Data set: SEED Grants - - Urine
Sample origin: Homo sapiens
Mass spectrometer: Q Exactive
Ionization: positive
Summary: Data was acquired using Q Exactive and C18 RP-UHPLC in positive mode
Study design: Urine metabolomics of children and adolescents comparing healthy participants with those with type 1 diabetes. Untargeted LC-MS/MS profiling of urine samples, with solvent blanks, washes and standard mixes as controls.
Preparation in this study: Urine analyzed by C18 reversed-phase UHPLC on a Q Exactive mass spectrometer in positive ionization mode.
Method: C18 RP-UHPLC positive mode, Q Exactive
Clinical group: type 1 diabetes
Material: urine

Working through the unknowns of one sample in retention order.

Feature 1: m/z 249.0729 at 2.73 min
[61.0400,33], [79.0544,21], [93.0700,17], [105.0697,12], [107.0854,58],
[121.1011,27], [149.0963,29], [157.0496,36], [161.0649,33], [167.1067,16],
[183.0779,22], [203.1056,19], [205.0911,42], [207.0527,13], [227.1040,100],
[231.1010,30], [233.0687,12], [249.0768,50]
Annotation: Ion formula C11H14NaO5+; adduct and structure open. This ion alone may not settle the call.

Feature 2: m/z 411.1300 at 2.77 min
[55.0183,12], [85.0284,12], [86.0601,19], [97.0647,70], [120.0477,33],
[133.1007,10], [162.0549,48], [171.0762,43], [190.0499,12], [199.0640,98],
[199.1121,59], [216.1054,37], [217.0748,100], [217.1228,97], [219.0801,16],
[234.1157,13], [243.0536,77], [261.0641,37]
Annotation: Best ion formula, uncertain: C19H23O10+. This scan alone may not settle the call. Much of the strong signal is not assigned to this ion.

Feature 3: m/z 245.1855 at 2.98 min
[67.0546,6] (C5H7+ (loss of C7H18N2O3)), [69.0701,5] (C5H9+ (loss of C7H16N2O3)), [81.0699,6] (C6H9+ (loss of C6H16N2O3)), [86.0965,100] (C5H12N+ (loss of C7H13NO3)), [107.0490,11] (C7H7O+ (loss of C5H18N2O2)),
[121.1011,12] (C9H13+ (loss of C3H12N2O3)), [131.0854,11] (C10H11+ (loss of C2H14N2O3)), [135.1166,6] (C10H15+ (loss of C2H10N2O3)), [145.1011,19] (C11H13+ (loss of CH12N2O3)), [149.0960,8] (C10H13O+ (loss of C2H12N2O2)),
[155.0853,6], [163.0025,6], [163.1117,17] (C11H15O+ (loss of CH10N2O2)), [173.0961,19], [181.1220,6] (C11H17O2+ (loss of CH8N2O)),
[191.1065,44], [209.1171,17], [227.1274,5]
Annotation: [M+H]+ of C12H24N2O3; a weak lead is Leucylleucine, CC(C)CC(N)C(=O)NC(CC(C)C)C(=O)O or something close to it. Class: Carboxylic acids and derivatives.
Possible structures for C12H24N2O3 [M+H]+ (probability): Leucylleucine, CC(C)CC(N)C(=O)NC(CC(C)C)C(=O)O, p=0.05 | Isoleucylisoleucine, CCC(C)C(N)C(=O)NC(C(=O)O)C(C)CC, p=0.05 | H-Leu-Ile-OH, CCC(C)C(NC(=O)C(N)CC(C)C)C(=O)O, p=0.03 | none of these, p=0.87

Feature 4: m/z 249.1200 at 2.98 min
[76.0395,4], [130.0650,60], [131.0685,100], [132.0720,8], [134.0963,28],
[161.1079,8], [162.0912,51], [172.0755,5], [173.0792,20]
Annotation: Small ions: 134.0963 C9H12N+. Formula: undetermined. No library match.

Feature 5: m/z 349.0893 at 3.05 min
[81.0700,60] (C6H9+), [85.0283,28] (C4H5O2+), [93.0699,26] (C7H9+), [95.0855,33] (C7H11+), [107.0855,34] (C8H11+),
[121.1012,28] (C9H13+), [122.0269,28], [130.0499,59], [130.0648,49], [145.1009,37] (C11H13+),
[149.0959,31] (C10H13O+ (loss of C5H5NaO7)), [155.0702,37] (C8H11O3+ (loss of C7H7NaO5)), [162.0220,100], [173.0573,28] (C9H10NaO2+ (loss of C6H8O6)), [181.0857,30] (C10H13O3+ (loss of C5H5NaO5)),
[191.1064,48] (C12H15O2+ (loss of C3H3NaO6)), [199.0209,68] (C6H8NaO6+ (loss of C9H10O2)), [199.0968,27] (C10H15O4+ (loss of C5H3NaO4))
Annotation: C15H18NaO8+; most likely C15H18O8 as [M+Na]+. No structure assigned. Class: Organooxygen compounds.

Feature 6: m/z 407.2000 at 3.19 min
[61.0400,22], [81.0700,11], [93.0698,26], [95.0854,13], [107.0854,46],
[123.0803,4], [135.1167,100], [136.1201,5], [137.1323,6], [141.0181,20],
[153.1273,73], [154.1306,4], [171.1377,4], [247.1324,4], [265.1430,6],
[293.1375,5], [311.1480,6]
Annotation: Small ions: 153.1273 C10H17O+, 137.1323 C10H17+, 135.1167 C10H15+, 107.0854 C8H11+, 95.0854 C7H11+, 93.0698 C7H9+, 81.0700 C6H9+. Formula: undetermined. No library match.

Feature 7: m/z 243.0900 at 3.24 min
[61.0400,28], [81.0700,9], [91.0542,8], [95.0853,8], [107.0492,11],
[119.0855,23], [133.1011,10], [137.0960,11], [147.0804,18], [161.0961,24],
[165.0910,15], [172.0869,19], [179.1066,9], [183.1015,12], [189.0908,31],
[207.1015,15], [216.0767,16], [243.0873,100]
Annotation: Small ions: 137.0960 C9H13O+, 133.1011 C10H13+, 119.0855 C9H11+, 107.0492 C7H7O+, 95.0853 C7H11+, 91.0542 C7H7+, 81.0700 C6H9+. Commonly read as 91.0542 (benzyl or tropylium), though other structures fit. Formula: undetermined. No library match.

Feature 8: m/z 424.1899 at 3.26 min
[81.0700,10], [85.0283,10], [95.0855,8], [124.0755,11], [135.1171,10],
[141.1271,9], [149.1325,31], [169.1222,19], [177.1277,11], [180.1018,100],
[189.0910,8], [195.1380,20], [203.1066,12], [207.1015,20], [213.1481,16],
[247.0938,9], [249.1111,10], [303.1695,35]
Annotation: Formula candidates: C20H30N3O5S+ 0.55. If right, neutral C20H29N3O5S, [M+H]+. If C20H30N3O5S+: fragments: 303.1695 C17H23N2O3+, 249.1111 C14H17O4+, 213.1481 C12H21O3+, 207.1015 C12H15O3+, 203.1066 C13H15O2+, 195.1380 C12H19O2+, 189.0910 C12H13O2+, 180.1018 C10H14NO2+, 177.1277 C12H17O+, 169.1222 C10H17O2+, 149.1325 C11H17+, 141.1271 C9H17O+, 135.1171 C10H15+, 124.0755 C7H10NO+, 95.0855 C7H11+, 85.0283 C4H5O2+, 81.0700 C6H9+. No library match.

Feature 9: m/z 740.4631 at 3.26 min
[87.0441,17] (C4H7O2+), [89.0597,100] (C4H9O2+), [131.0701,5] (C6H11O3+), [133.0858,59] (C6H13O3+), [177.1121,14] (C8H17O4+)
Annotation: [M+NH4]+ of C32H66O17, probably HO-PEG16-OH, OCCOCCOCCOCCOCCOCCOCCOCCOCCOCCOCCOCCOCCOCCOCCOCCO. Class: Organooxygen compounds.
Possible structures for C32H66O17 [M+NH4]+ (probability): HO-PEG16-OH, OCCOCCOCCOCCOCCOCCOCCOCCOCCOCCOCCOCCOCCOCCOCCOCCO, p=0.84 | none of these, p=0.16

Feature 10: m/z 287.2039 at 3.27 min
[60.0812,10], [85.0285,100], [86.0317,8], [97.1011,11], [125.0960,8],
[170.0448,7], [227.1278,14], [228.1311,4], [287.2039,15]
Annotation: Ion formula C15H28NO4+; adduct and structure open. Class: Fatty Acyls. The selected precursor is its M+1 isotope peak.

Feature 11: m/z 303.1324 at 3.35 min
[61.0400,6], [81.0700,7] (C6H9+), [93.0697,5] (C7H9+), [119.0855,5] (C9H11+ (loss of C7H8N2O4)), [153.0183,8] (C7H5O4+ (loss of C9H14N2)),
[161.1324,5] (C12H17+ (loss of C4H2N2O4)), [177.0544,9] (C10H9O3+ (loss of C6H10N2O)), [180.1018,11] (C10H14NO2+ (loss of C6H5NO2)), [183.1014,10] (C10H15O3+ (loss of C6H4N2O)), [203.1431,5] (C14H19O+ (loss of C2N2O3)),
[207.1013,6] (C12H15O3+ (loss of C4H4N2O)), [221.1535,6], [229.1332,16] (C14H17N2O+ (loss of C2H2O3)), [242.2113,7], [257.1281,100] (C15H17N2O2+ (loss of CH2O2)),
[258.1097,16], [285.1251,8], [303.1321,21] (C16H19N2O4+ (precursor))
Annotation: Best ion formula, uncertain: C16H19N2O4+. This ion alone may not settle the call.

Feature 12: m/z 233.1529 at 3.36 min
[61.0400,11], [81.0700,12] (C6H9+ (loss of C9H12O2)), [93.0699,26] (C7H9+ (loss of C8H12O2)), [95.0854,8] (C7H11+ (loss of C8H10O2)), [105.0699,12] (C8H9+ (loss of C7H12O2)),
[107.0855,12] (C8H11+ (loss of C7H10O2)), [109.1013,11] (C8H13+ (loss of C7H8O2)), [133.1015,11] (C10H13+ (loss of C5H8O2)), [137.0596,13] (C8H9O2+ (loss of C7H12)), [145.1010,13] (C11H13+ (loss of C4H8O2)),
[159.1174,10] (C12H15+ (loss of C3H6O2)), [172.1696,61], [173.0958,8] (C12H13O+ (loss of C3H8O)), [173.1736,11], [187.1124,10] (C13H15O+ (loss of C2H6O)),
[215.1084,14], [215.1429,20] (C15H19O+ (loss of H2O)), [233.1535,100] (C15H21O2+ (precursor))
Annotation: Ion formula C15H21O2+; adduct and structure open.
Possible structures for C15H20O2 [M+H]+ (probability): C=C1C(=O)OC2CC3(C)CCCC(=C)C3CC12, p=0.44 | none of these, p=0.56

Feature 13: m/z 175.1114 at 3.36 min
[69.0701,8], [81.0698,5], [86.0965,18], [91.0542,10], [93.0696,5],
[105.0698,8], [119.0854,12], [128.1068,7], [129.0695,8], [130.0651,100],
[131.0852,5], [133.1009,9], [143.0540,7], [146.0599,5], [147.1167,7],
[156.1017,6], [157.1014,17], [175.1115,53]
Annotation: Losses from the precursor: H2O to 157.1014. Small ions: 157.1014 C12H13+, 147.1167 C11H15+, 133.1009 C10H13+, 131.0852 C10H11+, 130.0651 C9H8N+, 129.0695 C10H9+, 119.0854 C9H11+, 105.0698 C8H9+, 93.0696 C7H9+, 91.0542 C7H7+, 69.0701 C5H9+. Commonly read as 130.0651 (indole methylene), though other structures fit. Formula: undetermined. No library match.

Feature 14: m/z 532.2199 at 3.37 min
[165.0910,20] (C10H13O2+), [217.1587,100] (C15H21O+), [218.1619,7], [235.1691,50] (C15H23O2+), [236.1728,3],
[411.2003,4] (C21H31O8+ (loss of C3H7NO2S))
Annotation: Best ion formula, uncertain: C24H38NO10S+.

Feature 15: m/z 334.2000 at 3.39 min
[60.0812,14] (C3H10N+), [77.0057,6], [79.0544,7] (C6H7+), [81.0700,13] (C6H9+), [85.0284,100] (C4H5O2+),
[86.0317,29], [94.0320,7], [95.0855,12] (C7H11+), [99.0802,9] (C6H11O+), [113.0960,9] (C7H13O+),
[135.1167,13] (C10H15+ (loss of C9H13NO4)), [136.1202,10], [153.1272,10] (C10H17O+ (loss of C9H11NO3)), [154.1306,12], [239.1638,10] (C14H23O3+ (loss of C5H5NO)),
[256.1620,6], [317.1777,11], [334.2045,7] (C19H28NO4+ (precursor))
Annotation: Best ion formula, uncertain: C19H28NO4+.
